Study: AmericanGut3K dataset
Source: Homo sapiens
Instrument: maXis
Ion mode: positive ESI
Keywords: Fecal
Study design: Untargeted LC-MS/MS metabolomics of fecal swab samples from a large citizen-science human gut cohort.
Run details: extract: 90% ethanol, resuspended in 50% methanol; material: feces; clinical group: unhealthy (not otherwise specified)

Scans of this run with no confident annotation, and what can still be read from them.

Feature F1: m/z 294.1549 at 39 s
(277.145, 22)
(276.144, 100) (C12H22NO6+ (H2O lost))
(276.098, 6)
(275.165, 5)
(265.060, 6)
(258.136, 16)
(253.218, 11)
(249.104, 6)
(249.023, 4)
(248.135, 6)
(240.072, 9)
(234.963, 6)
(230.140, 26)
(212.977, 8)
(212.127, 9) (C11H18NO3+ (CH6O4 lost))
(198.112, 8) (C10H16NO3+ (C2H8O4 lost))
(182.119, 7)
(175.108, 7)
(171.113, 7)
(170.994, 7)
(164.106, 8) (C10H14NO+)
(144.101, 11) (C7H14NO2+)
(134.976, 7)
(132.101, 10) (C6H14NO2+)
(116.110, 5)
(86.092, 5)
(86.030, 5)
Result: Ion C12H24NO7+, likely [M+H]+ of C12H23NO7; structure open.

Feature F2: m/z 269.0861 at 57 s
(252.932, 7)
(248.056, 10)
(225.980, 5)
(217.133, 8)
(210.982, 6)
(199.064, 6)
(193.912, 7)
(193.103, 17)
(185.967, 9)
(155.078, 5)
(152.058, 19) (C7H8N2O2+•)
(149.006, 6)
(139.041, 6)
(137.046, 100) (C5H5N4O+ (*n1cnc2c(=O)nc[nH]c21))
(133.054, 13)
(121.038, 8)
(117.090, 7)
Result: Likely Inosine, O=c1nc[nH]c2c1ncn2C1OC(CO)C(O)C1O (C10H12N4O5, [M+H]+). Class: Purine nucleosides. A better scan would help confirm this.
Possible structures for C10H12N4O5 [M+H]+ (probability): Inosine, O=c1nc[nH]c2c1ncn2C1OC(CO)C(O)C1O: 0.81; something else: 0.19

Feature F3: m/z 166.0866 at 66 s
(166.087, 45) (C9H12NO2+ precursor)
(143.995, 30)
(131.047, 5)
(131.004, 6)
(130.964, 7)
(125.978, 11)
(124.082, 6)
(121.083, 10)
(120.080, 100) (C8H10N+ phenylalanine immonium)
(119.872, 8)
(107.050, 6)
(84.960, 17)
(76.934, 8)
Result: Likely Phenylalanine, NC(Cc1ccccc1)C(=O)O (C9H11NO2, [M+H]+). A better scan would help confirm this.
Possible structures for C9H11NO2 [M+H]+ (probability): Phenylalanine, NC(Cc1ccccc1)C(=O)O: 0.79; something else: 0.21

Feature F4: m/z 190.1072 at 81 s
(190.108, 41) (C8H16NO4+ precursor)
(148.095, 19)
(145.107, 6)
(144.102, 100) (C7H14NO2+ (CH2O2 lost))
(102.089, 19)
(85.082, 3)
(85.064, 16) (C5H9O+)
(84.958, 3)
(84.079, 14)
Result: Ion formula probably C8H16NO4+. A better scan would help confirm this.

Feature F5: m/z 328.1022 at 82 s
(326.034, 5)
(305.994, 6)
(300.887, 5)
(292.914, 8)
(282.115, 9)
(281.142, 7)
(264.080, 5)
(263.838, 6)
(257.153, 7)
(239.956, 7)
(232.023, 6) (C11H6NO5+ (C3H12O3 lost))
(196.899, 11)
(154.073, 5)
(153.075, 11)
(152.069, 100) (C8H10NO2+)
(124.992, 8)
(120.081, 14) (C8H10N+)
(110.060, 7) (C6H8NO+)
(84.961, 7)
Result: [M+H]+ of C14H17NO8; a weak lead is Acetaminophen glucuronide, CC(=O)Nc1ccc(OC2OC(C(=O)O)C(O)C(O)C2O)cc1 or something close to it. Class: Organooxygen compounds.
Possible structures for C14H17NO8 [M+H]+ (probability): Acetaminophen glucuronide, CC(=O)Nc1ccc(OC2OC(C(=O)O)C(O)C(O)C2O)cc1: 0.39; something else: 0.61

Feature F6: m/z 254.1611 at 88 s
(254.160, 86) (C11H20N5O2+ precursor)
(239.142, 5)
(238.065, 3)
(237.133, 7) (C11H17N4O2+ (NH3 lost))
(236.938, 2)
(220.105, 4)
(217.192, 3)
(212.133, 2)
(196.112, 3)
(195.113, 100) (C10H15N2O2+ (CH5N3 lost))
(195.043, 3)
(195.021, 4)
(193.117, 3)
(192.116, 3)
(182.999, 3)
(168.122, 7)
(167.115, 16)
(164.042, 3)
(154.072, 3)
(125.072, 3)
(124.111, 3)
(123.081, 4)
(112.085, 3)
(103.037, 5)
(85.062, 3)
Result: [M+H]+ of C11H19N5O2; a weak lead is Verpacamide A, NC(N)=NCCCC1NC(=O)C2CCCN2C1=O or something close to it. Class: Carboxylic acids and derivatives. A better scan would help confirm this.
Possible structures for C11H19N5O2 [M+H]+ (probability): Verpacamide A, NC(N)=NCCCC1NC(=O)C2CCCN2C1=O: 0.61; something else: 0.39

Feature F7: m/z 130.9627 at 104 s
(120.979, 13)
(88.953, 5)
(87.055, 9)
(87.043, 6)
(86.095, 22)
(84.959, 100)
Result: Reads as inorganic or metal-containing ion.

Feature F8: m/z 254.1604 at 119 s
(254.160, 100) (C11H20N5O2+ precursor)
(237.132, 4) (C11H17N4O2+ (NH3 lost))
(196.116, 10)
(195.112, 82) (C10H15N2O2+ (CH5N3 lost))
(194.130, 5)
(167.119, 12)
(154.069, 2)
(125.069, 4)
(98.060, 2)
Result: Ion C11H20N5O2+, likely [M+H]+ of C11H19N5O2; structure open. A better scan would help confirm this.
Possible structures for C11H19N5O2 [M+H]+ (probability): Verpacamide A, NC(N)=NCCCC1NC(=O)C2CCCN2C1=O: 0.47; something else: 0.53

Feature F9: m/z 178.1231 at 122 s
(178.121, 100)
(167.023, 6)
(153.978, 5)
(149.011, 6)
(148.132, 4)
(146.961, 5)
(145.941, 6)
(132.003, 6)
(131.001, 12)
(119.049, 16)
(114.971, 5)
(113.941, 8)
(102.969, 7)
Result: Ion formula C11H16NO+; adduct and structure open. A better scan would help confirm this.

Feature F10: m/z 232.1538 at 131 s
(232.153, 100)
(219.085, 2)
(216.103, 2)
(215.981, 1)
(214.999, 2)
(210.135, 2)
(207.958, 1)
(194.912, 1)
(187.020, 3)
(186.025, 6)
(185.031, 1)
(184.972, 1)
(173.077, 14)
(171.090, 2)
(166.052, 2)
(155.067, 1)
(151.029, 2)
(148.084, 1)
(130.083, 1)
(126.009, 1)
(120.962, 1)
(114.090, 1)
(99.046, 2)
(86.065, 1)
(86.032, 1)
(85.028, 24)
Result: Ion formula C11H22NO4+; adduct and structure open.

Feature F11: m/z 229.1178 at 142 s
(229.116, 37) (C10H17N2O4+ precursor)
(211.107, 18) (C10H15N2O3+ (H2O lost))
(210.157, 5)
(204.969, 7)
(186.956, 7)
(184.113, 13)
(183.154, 7)
(183.112, 100) (C9H15N2O2+ (CH2O2 lost))
(168.054, 8)
(163.933, 5)
(159.112, 6) (C7H15N2O2+ (C3H2O2 lost))
(155.111, 9)
(147.118, 6)
(145.926, 5)
(130.068, 6)
(125.001, 5)
(123.049, 7)
(120.067, 4)
(119.087, 9)
(118.086, 37) (C5H12NO2+)
(116.075, 14)
(116.002, 7)
(115.057, 6)
(110.089, 4)
(105.914, 5)
(95.083, 6)
(85.047, 8)
(84.044, 18) (C4H6NO+)
Result: Ion C10H17N2O4+, likely [M+H]+ of C10H16N2O4; structure open. Class: Carboxylic acids and derivatives. A better scan would help confirm this.
Possible structures for C10H16N2O4 [M+H]+ (probability): Pyroglutamylvaline, CC(C)C(NC(=O)C1CCC(=O)N1)C(=O)O: 0.28; 3-(3,6-dioxo-5-propan-2-ylpiperazin-2-yl)propanoic acid, CC(C)C1NC(=O)C(CCC(=O)O)NC1=O: 0.10; something else: 0.62

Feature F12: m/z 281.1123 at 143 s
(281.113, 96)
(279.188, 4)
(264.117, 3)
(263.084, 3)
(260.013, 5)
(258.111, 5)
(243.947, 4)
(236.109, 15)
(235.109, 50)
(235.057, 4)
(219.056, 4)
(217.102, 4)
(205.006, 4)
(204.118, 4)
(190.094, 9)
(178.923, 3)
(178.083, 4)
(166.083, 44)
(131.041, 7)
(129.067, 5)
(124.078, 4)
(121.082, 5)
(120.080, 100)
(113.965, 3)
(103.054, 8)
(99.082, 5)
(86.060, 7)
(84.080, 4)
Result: Ion C13H17N2O5+, likely [M+H]+ of C13H16N2O5; structure open.

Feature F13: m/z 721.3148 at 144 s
(721.322, 45)
(686.688, 12)
(623.593, 9)
(585.377, 11)
(553.251, 18)
(533.225, 10)
(526.500, 10)
(523.036, 11)
(493.830, 11)
(491.113, 9)
(456.213, 14)
(455.285, 9)
(437.222, 10)
(436.187, 13)
(420.089, 9)
(418.189, 10)
(408.185, 9)
(405.131, 9)
(381.157, 10)
(379.156, 31)
(333.159, 23)
(286.138, 100) (C12H20N3O5+)
(268.132, 22) (C17H18NO2+)
(266.119, 11)
(209.063, 10)
(189.088, 13) (C8H9N6+)
(165.105, 15)
(127.087, 10) (C6H11N2O+)
Result: Ion C31H45N8O12+, likely [M+H]+ of C31H44N8O12; structure open. A better scan would help confirm this.

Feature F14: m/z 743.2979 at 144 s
(743.293, 100) (C31H44N8NaO12+ precursor)
(711.276, 6)
(705.259, 6)
(702.270, 7)
(664.044, 12)
(618.234, 7)
(575.236, 5)
(573.222, 7)
(562.067, 6)
(546.026, 6)
(522.177, 5)
(511.459, 6)
(479.190, 6)
(476.179, 7)
(475.524, 6)
(448.947, 5)
(433.118, 5)
(430.164, 11)
(430.096, 7)
(401.184, 5)
(365.062, 5)
(351.064, 5)
(327.034, 6)
(292.106, 5)
(281.110, 6)
(274.081, 7)
(189.078, 7) (C11H11NO2+•)
(165.034, 5)
Result: Ion formula probably C31H44N8NaO12+. This ion alone may not settle the call.

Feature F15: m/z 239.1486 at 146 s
(239.148, 83) (C10H23O6+ precursor)
(195.123, 4) (C8H19O5+ (C2H4O lost))
(177.113, 27)
(151.095, 13) (C6H15O4+ (*OCCOCCOCCO))
(134.087, 5)
(133.085, 100)
(107.068, 6)
(90.060, 3)
(89.059, 88) (C4H9O2+ (*CCOCCO))
(89.033, 3)
Result: Likely pentaethylene glycol, OCCOCCOCCOCCOCCO (C10H22O6, [M+H]+). Class: Organooxygen compounds. A better scan would help confirm this.
Possible structures for C10H22O6 [M+H]+ (probability): pentaethylene glycol, OCCOCCOCCOCCOCCO: 0.85; something else: 0.15

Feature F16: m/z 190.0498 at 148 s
(190.049, 100) (C10H8NO3+ precursor)
(173.076, 3)
(172.036, 5)
(166.055, 5)
(163.055, 11)
(162.055, 84) (C9H8NO2+ (CO lost))
(155.049, 4)
(145.048, 3)
(144.041, 19)
(103.036, 5)
(93.070, 5)
(86.056, 6)
Result: [M+H]+ of C10H7NO3; best candidate, uncertain: Kynurenic acid, O=C(O)c1cc(=O)c2ccccc2[nH]1. A better scan would help confirm this.
Possible structures for C10H7NO3 [M+H]+ (probability): Kynurenic acid, O=C(O)c1cc(=O)c2ccccc2[nH]1: 0.54; 8-hydroxy-2-quinolinecarboxylic acid, O=C(O)c1ccc2cccc(O)c2n1: 0.10; something else: 0.36

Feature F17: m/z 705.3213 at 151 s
(705.320, 100) (C31H45N8O11+ precursor)
(688.356, 5)
(687.314, 7)
(644.028, 13)
(561.706, 5)
(547.583, 7)
(539.973, 6)
(538.275, 7)
(537.260, 25)
(519.274, 7)
(517.235, 10)
(444.167, 5) (C12H26N7O11+)
(440.216, 13) (C24H30N3O5+)
(436.182, 6)
(420.181, 13)
(308.129, 5)
(287.151, 5) (C20H19N2+)
(286.140, 53)
(285.054, 5)
(270.142, 11)
(268.149, 6)
(267.111, 7)
(266.114, 19)
(266.083, 8)
(252.134, 8) (C12H18N3O3+)
(211.103, 5)
(189.093, 12)
(173.087, 6)
Result: Ion formula probably C31H45N8O11+. A better scan would help confirm this.

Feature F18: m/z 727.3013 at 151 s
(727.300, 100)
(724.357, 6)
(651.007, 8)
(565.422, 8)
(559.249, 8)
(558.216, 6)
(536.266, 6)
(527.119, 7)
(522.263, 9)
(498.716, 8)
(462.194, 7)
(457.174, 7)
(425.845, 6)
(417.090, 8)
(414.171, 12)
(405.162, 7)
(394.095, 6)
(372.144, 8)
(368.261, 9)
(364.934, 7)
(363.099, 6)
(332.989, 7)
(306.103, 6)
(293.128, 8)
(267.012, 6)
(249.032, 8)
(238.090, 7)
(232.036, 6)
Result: Ion formula probably C31H44N8NaO11+. This ion alone may not settle the call.

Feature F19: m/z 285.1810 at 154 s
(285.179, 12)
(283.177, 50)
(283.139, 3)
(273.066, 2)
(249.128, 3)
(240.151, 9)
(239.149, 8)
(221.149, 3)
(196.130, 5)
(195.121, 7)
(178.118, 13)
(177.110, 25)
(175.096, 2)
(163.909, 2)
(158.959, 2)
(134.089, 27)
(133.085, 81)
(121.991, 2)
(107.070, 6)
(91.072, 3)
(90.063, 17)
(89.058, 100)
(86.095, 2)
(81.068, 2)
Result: Fragments with one fitting formula: 107.070 C4H11O3+, 89.058 C4H9O2+. No confident formula. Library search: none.
